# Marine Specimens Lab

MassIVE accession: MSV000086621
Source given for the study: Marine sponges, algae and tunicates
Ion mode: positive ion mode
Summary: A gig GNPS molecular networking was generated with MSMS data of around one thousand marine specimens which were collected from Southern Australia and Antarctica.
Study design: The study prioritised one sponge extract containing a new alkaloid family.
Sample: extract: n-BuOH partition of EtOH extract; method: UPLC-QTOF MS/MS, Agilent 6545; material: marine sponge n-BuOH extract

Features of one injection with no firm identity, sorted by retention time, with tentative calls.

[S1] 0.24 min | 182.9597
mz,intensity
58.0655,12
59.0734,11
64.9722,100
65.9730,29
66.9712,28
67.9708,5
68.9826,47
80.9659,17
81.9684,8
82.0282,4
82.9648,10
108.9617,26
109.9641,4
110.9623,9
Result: Reads as inorganic or metal-containing ion.

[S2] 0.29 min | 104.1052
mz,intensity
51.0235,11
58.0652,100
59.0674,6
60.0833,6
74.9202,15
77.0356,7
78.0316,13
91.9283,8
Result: Small ions: 58.0652 C3H8N+. No confident formula. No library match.

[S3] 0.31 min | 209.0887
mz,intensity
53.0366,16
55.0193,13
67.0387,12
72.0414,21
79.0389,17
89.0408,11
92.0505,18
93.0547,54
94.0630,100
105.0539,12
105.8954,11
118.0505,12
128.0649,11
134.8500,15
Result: Small ions: 105.0539 C4H9O3+, 93.0547 C3H9O3+, 79.0389 C2H7O3+. No confident formula. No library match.

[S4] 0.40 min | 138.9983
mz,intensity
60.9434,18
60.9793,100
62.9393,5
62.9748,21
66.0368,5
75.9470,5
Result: Reads as inorganic or metal-containing ion. This scan alone may not settle the call.

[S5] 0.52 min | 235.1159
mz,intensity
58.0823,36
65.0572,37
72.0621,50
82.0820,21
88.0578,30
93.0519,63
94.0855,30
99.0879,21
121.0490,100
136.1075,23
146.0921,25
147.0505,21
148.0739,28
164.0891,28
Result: No confident formula. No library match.

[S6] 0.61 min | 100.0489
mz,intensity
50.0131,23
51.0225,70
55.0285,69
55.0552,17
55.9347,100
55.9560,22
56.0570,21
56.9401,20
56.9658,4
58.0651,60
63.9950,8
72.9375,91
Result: Mass differences fit CH3NO to 55.0285. Small ions: 55.0285 C2H3N2+. No confident formula. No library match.

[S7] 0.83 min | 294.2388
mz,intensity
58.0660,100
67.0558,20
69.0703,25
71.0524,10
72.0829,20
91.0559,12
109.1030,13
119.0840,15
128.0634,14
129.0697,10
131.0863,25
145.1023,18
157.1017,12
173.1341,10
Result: Small ions: 69.0703 C5H9+, 58.0660 C3H8N+. No confident formula. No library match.

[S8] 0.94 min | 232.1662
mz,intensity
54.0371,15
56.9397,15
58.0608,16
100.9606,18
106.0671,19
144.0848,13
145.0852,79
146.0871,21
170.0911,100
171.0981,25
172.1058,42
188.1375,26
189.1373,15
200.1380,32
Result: Ion formula probably C13H23NNaO+. Another ion of the same compound would help confirm this. Much of the strong signal is not assigned to this ion.

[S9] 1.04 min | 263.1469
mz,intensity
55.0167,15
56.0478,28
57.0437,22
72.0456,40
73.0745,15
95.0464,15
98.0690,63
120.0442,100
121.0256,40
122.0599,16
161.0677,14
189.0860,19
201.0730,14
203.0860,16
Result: Small ions: 73.0745 C3H9N2+, 72.0456 C3H6NO+, 57.0437 C2H5N2+, 55.0167 C3H3O+. No confident formula. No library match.

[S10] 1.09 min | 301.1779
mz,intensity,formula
55.0541,74,C4H7+
69.0687,65,C5H9+
72.0789,49,
79.0533,59,C6H7+
81.0702,100,C6H9+
95.0856,67,C7H11+
105.0712,43,C8H9+
107.0849,100,C8H11+
109.1009,49,C8H13+
119.0861,49,C9H11+
131.0871,48,
144.0916,36,
145.1021,76,C11H13+
147.1138,43,
Result: Ion formula probably C19H25O3+.

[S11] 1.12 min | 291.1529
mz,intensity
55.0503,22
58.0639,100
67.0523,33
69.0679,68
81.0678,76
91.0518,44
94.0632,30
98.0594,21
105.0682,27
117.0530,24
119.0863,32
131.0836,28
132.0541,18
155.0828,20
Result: Small ions: 119.0863 C9H11+, 58.0639 C3H8N+. No confident formula. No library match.

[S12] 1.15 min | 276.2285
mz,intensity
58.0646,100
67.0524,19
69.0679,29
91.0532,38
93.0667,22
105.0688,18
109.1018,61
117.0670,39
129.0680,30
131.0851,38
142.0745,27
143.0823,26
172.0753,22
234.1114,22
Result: Small ions: 109.1018 C8H13+, 58.0646 C3H8N+. No confident formula. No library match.

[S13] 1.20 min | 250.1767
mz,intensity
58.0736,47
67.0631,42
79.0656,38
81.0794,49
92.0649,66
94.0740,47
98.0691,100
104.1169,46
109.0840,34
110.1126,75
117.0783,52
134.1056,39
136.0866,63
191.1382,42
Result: Small ions: 104.1169 C4H14N3+. No confident formula. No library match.

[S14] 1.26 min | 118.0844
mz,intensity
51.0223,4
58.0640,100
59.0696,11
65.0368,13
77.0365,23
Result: Mass differences fit C2H4O2 to 58.0640. Small ions: 58.0640 C3H8N+. No confident formula. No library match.

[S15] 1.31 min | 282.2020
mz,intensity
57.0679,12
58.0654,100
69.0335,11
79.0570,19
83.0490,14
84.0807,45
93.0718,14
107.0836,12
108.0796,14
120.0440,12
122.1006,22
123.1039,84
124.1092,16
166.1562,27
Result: Small ions: 84.0807 C5H10N+, 58.0654 C3H8N+. Possible markers: 84.0807 (lysine or pipecolate immonium). No confident formula. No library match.

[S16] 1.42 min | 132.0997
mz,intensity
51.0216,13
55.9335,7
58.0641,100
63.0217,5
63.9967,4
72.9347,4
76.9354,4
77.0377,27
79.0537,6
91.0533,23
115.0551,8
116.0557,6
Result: Small ions: 58.0641 C3H8N+. No confident formula. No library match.

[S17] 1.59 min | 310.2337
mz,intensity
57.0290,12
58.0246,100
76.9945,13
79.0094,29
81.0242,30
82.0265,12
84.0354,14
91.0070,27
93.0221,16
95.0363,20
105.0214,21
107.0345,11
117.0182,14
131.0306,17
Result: No confident formula. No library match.

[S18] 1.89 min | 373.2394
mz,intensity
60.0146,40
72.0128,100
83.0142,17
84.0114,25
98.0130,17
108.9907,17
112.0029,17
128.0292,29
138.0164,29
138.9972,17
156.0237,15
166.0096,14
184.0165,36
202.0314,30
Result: Small ions: 112.0029 C4H2NO3+. No confident formula. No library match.

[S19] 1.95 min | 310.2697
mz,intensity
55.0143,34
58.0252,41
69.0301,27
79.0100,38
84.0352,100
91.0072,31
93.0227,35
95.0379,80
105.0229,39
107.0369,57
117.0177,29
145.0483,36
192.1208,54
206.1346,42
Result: No confident formula. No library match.

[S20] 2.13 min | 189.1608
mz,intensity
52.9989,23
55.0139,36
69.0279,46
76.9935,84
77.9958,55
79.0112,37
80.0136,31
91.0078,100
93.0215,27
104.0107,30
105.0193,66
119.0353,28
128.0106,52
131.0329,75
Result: No confident formula. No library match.

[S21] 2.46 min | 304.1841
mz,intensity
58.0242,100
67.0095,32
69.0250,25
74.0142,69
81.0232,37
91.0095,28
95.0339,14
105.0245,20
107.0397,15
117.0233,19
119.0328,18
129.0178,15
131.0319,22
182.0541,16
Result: Small ions: 95.0339 C3H3N4+. No confident formula. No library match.

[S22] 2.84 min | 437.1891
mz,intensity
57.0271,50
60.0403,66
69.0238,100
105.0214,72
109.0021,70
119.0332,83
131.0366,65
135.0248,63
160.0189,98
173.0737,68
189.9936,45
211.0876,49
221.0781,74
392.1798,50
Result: Ion formula probably C24H30NaO6+. This scan alone may not settle the call. Much of the strong signal is not assigned to this ion.

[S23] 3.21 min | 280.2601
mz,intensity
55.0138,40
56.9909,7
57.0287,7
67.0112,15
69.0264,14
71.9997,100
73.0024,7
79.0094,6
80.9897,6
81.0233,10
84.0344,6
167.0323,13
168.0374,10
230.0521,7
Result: Ion formula probably C18H34NO+. This scan alone may not settle the call.

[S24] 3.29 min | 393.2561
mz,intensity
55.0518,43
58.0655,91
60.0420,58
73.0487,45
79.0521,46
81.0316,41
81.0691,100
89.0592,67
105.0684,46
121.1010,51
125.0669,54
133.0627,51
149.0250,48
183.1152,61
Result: Small ions: 121.1010 C9H13+, 89.0592 C4H9O2+, 58.0655 C3H8N+. Possible markers: 89.0592 (polyethylene glycol unit). No confident formula. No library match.

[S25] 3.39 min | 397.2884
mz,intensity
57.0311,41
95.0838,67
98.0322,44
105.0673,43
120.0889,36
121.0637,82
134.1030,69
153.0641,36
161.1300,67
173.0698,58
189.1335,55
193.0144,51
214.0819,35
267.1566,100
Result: No confident formula. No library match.

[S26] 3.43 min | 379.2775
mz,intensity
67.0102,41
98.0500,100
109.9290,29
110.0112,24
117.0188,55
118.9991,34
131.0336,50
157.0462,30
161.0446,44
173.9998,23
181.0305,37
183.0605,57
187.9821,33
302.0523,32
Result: Ion formula probably C21H40NaO4+. Another ion of the same compound would help confirm this. Much of the strong signal is not assigned to this ion.

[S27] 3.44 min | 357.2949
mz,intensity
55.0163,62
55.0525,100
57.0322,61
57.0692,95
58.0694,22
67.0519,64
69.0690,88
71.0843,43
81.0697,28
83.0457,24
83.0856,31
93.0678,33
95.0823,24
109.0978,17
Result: Small ions: 83.0856 C6H11+, 81.0697 C6H9+, 71.0843 C5H11+, 69.0690 C5H9+, 57.0692 C4H9+, 57.0322 C3H5O+, 55.0163 C3H3O+. No confident formula. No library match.

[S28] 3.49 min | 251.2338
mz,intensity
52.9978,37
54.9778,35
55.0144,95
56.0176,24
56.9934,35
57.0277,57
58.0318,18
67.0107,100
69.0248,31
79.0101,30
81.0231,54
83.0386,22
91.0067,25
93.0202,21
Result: Ion formula probably C17H31O+. This scan alone may not settle the call. Much of the strong signal is not assigned to this ion.

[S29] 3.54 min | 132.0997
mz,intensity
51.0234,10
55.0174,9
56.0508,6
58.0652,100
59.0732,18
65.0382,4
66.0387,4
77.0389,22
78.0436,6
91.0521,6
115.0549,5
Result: Small ions: 58.0652 C3H8N+. No confident formula. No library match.
